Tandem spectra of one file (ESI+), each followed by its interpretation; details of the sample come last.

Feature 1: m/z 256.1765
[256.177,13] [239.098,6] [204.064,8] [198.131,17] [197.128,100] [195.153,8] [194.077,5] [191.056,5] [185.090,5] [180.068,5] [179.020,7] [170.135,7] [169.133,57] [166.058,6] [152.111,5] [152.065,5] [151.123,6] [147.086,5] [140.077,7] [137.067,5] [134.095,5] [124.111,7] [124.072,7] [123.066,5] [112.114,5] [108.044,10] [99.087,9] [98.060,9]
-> Likely formula C11H21N5O2 ([M+H]+, ion C11H22N5O2+). tR 0.5 min.
Peak assignments: 256.177: C11H22N5O2+ (precursor) | 197.128: C10H17N2O2+ (loss of CH5N3) | 169.133: C9H17N2O+ (loss of C2H5N3O) | 151.123: C9H15N2+ | 124.111: C8H14N+ | 123.066: C5H7N4+ | 108.044: C6H6NO+ | 98.060: C5H8NO+
Possible structures for C11H21N5O2 [M+H]+ (probability): CC(C)C1NC(=O)C(CCCNC(=N)N)NC1=O (in silico), p=0.11 | CC1CC(C(N)=O)NC(=O)C1CCCN=C(N)N, p=0.05 | CC(=O)C1CN(C)C(CCCN=C(N)N)C(=O)N1, p=0.03 | other, p=0.81

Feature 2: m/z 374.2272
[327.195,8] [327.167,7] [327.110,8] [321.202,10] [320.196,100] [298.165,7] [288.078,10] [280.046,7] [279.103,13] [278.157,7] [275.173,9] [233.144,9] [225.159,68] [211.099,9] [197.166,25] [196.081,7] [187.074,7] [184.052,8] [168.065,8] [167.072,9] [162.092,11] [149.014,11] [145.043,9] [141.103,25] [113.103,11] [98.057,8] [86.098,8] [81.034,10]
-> Losses from the precursor: 3 H2O to 320.196. Fragments with one fitting formula: 168.065 C8H10NO3+, 81.034 C5H5O+. No formula scored well. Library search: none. tR 0.7 min.

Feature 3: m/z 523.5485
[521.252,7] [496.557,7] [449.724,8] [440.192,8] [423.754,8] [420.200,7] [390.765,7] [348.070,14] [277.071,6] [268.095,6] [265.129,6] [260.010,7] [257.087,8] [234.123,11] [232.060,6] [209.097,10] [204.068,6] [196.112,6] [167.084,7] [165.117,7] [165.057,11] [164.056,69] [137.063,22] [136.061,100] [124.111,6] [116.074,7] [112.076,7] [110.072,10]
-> Fragments with one fitting formula: 124.111 C8H14N+. No formula scored well. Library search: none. tR 2.7 min.

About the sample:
Species: Mus musculus
Instrument: impact
Sample metadata: method: C18 RP-UHPLC, Bruker Maxis Impact, positive ESI; material: caecum tissue; health: healthy; extract: methanol-water (1:1)
Dataset: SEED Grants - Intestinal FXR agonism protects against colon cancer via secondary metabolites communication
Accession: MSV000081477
